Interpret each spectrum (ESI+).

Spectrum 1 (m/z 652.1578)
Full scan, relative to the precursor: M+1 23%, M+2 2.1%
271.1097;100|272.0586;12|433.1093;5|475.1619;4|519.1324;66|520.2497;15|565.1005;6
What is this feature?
Composition C29H31O17+; not identified further. What was isolated is the M+1 isotope of that ion. RT 3252 s. Collision energy 35.

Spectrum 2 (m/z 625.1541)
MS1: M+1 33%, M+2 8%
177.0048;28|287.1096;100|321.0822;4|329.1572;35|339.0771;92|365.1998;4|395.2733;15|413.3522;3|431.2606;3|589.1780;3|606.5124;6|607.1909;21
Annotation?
Best ion formula, uncertain: C31H29O14+. This scan alone may not settle the call. Some main peaks are unassigned, so the spectrum may be mixed. RT 3253 s. Collision energy 35.

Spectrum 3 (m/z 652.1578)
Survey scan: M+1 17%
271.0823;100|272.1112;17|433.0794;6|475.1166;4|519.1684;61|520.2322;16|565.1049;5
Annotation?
Composition C29H31O17+; not identified further. What was isolated is the M+1 isotope of that ion. RT 3254 s. Collision energy 35.

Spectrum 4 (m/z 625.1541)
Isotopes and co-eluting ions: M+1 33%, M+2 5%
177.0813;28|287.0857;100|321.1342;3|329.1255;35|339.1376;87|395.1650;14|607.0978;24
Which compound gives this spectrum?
Best ion formula, uncertain: C31H29O14+. This scan alone may not settle the call. RT 3255 s. Collision energy 35.
Chance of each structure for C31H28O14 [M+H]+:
- Buddlenoid b, COc1cc(C=CC(=O)OCC2OC(Oc3cc(O)c4c(=O)c(O)c(-c5ccc(O)cc5)oc4c3)C(O)C(O)C2O)ccc1O (0.14)
- COc1cc(C=CC(=O)OCC2OC(Oc3cc(O)c4c(=O)cc(-c5ccc(O)c(O)c5)oc4c3)C(O)C(O)C2O)ccc1O (0.05)
- COc1ccc(C=CC(=O)OCC2OC(Oc3cc(O)c4c(=O)cc(-c5ccc(O)c(O)c5)oc4c3)C(O)C(O)C2O)cc1O (0.04)
- COc1cc(C=CC(=O)C(O)C2OC(Oc3c(-c4ccc(O)cc4)oc4cc(O)cc(O)c4c3=O)C(O)C(O)C2O)ccc1O (0.03)
- other (0.74)

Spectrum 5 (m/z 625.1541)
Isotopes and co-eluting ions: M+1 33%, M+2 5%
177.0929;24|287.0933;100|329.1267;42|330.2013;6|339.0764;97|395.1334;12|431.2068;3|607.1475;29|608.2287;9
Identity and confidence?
Best ion formula, uncertain: C31H29O14+. This scan alone may not settle the call. RT 3256 s. Collision energy 35.

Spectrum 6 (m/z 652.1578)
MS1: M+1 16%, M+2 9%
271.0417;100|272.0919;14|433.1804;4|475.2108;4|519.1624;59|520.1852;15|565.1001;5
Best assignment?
Composition C29H31O17+; not identified further. What was isolated is the M+1 isotope of that ion. RT 3256 s. Collision energy 35.

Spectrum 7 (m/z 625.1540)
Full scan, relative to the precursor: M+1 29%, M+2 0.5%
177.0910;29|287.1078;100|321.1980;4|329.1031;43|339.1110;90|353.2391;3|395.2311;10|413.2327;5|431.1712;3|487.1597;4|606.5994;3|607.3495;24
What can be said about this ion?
Best ion formula, uncertain: C31H29O14+. This scan alone may not settle the call. RT 3257 s. Collision energy 35.
Chance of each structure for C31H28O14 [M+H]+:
- Buddlenoid b, COc1cc(C=CC(=O)OCC2OC(Oc3cc(O)c4c(=O)c(O)c(-c5ccc(O)cc5)oc4c3)C(O)C(O)C2O)ccc1O (0.14)
- COc1cc(C=CC(=O)OCC2OC(Oc3cc(O)c4c(=O)cc(-c5ccc(O)c(O)c5)oc4c3)C(O)C(O)C2O)ccc1O (0.05)
- COc1ccc(C=CC(=O)OCC2OC(Oc3cc(O)c4c(=O)cc(-c5ccc(O)c(O)c5)oc4c3)C(O)C(O)C2O)cc1O (0.04)
- COc1cc(C=CC(=O)C(O)C2OC(Oc3c(-c4ccc(O)cc4)oc4cc(O)cc(O)c4c3=O)C(O)C(O)C2O)ccc1O (0.03)
- other (0.74)

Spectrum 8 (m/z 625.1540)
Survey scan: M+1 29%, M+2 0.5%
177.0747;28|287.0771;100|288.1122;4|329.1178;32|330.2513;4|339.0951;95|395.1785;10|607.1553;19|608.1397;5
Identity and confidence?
Best ion formula, uncertain: C31H29O14+. This scan alone may not settle the call. RT 3257 s. Collision energy 35.

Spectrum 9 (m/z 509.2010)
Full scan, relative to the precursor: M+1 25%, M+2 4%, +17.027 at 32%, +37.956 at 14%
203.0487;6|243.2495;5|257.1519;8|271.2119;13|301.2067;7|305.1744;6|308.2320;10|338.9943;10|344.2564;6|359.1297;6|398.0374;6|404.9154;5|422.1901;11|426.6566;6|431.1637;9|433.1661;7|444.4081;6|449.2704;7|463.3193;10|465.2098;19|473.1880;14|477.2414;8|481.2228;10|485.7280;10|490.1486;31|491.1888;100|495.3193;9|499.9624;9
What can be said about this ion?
Best ion formula, uncertain: C25H33O11+. RT 3258 s. Collision energy 35.

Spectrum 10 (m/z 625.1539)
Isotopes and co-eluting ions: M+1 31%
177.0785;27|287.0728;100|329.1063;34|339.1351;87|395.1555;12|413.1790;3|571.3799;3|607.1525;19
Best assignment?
Best ion formula, uncertain: C31H29O14+. This scan alone may not settle the call. RT 3259 s. Collision energy 35.

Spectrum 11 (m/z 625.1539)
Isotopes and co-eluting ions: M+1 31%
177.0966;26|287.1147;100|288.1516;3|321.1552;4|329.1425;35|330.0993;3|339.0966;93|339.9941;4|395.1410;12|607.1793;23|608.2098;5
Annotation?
Best ion formula, uncertain: C31H29O14+. This scan alone may not settle the call. RT 3259 s. Collision energy 35.

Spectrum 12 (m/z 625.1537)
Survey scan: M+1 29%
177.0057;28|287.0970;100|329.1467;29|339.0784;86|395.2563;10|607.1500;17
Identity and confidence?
Best ion formula, uncertain: C31H29O14+. This scan alone may not settle the call. RT 3261 s. Collision energy 35.

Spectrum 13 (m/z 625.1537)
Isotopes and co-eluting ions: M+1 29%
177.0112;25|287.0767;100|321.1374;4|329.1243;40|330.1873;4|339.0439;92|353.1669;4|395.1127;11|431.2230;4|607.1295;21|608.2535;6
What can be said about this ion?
Best ion formula, uncertain: C31H29O14+. This scan alone may not settle the call. RT 3261 s. Collision energy 35.
Chance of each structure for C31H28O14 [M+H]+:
- Buddlenoid b, COc1cc(C=CC(=O)OCC2OC(Oc3cc(O)c4c(=O)c(O)c(-c5ccc(O)cc5)oc4c3)C(O)C(O)C2O)ccc1O (0.14)
- COc1cc(C=CC(=O)OCC2OC(Oc3cc(O)c4c(=O)cc(-c5ccc(O)c(O)c5)oc4c3)C(O)C(O)C2O)ccc1O (0.05)
- COc1ccc(C=CC(=O)OCC2OC(Oc3cc(O)c4c(=O)cc(-c5ccc(O)c(O)c5)oc4c3)C(O)C(O)C2O)cc1O (0.04)
- COc1cc(C=CC(=O)C(O)C2OC(Oc3c(-c4ccc(O)cc4)oc4cc(O)cc(O)c4c3=O)C(O)C(O)C2O)ccc1O (0.03)
- other (0.74)

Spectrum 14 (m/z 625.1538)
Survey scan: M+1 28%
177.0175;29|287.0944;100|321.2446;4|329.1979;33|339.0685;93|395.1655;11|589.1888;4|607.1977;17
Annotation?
Best ion formula, uncertain: C31H29O14+. This scan alone may not settle the call. RT 3262 s. Collision energy 35.

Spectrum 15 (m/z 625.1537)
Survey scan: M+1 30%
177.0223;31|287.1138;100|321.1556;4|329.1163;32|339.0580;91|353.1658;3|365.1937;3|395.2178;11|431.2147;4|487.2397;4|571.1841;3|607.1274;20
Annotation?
Best ion formula, uncertain: C31H29O14+. This scan alone may not settle the call. RT 3264 s. Collision energy 35.

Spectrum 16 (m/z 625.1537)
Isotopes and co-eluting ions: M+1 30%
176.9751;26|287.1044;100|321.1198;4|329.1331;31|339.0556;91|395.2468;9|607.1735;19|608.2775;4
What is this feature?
Best ion formula, uncertain: C31H29O14+. This scan alone may not settle the call. RT 3264 s. Collision energy 35.

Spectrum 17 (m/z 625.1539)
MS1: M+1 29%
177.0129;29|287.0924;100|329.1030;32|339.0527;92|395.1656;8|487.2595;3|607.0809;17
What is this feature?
Best ion formula, uncertain: C31H29O14+. This scan alone may not settle the call. RT 3266 s. Collision energy 35.

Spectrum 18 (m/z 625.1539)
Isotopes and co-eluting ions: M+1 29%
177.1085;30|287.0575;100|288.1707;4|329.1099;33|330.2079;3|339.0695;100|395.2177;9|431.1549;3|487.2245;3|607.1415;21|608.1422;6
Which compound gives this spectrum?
Best ion formula, uncertain: C31H29O14+. This scan alone may not settle the call. RT 3266 s. Collision energy 35.

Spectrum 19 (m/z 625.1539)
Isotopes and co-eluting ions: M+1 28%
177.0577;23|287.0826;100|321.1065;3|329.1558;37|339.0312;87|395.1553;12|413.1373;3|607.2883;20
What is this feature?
Best ion formula, uncertain: C31H29O14+. This scan alone may not settle the call. Some main peaks are unassigned, so the spectrum may be mixed. RT 3268 s. Collision energy 35.

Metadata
Listed for the study as a whole: Petroselinum crispum, blank sample
Instrument: LTQ-FT (Thermo Fisher Scientific)
This injection: organism: Petroselinum crispum; cultivar: Paramount; treatment: cultivation shelf grown, 34S labeled; tissue: shoot
Dataset: LC-MS analysis of parsley
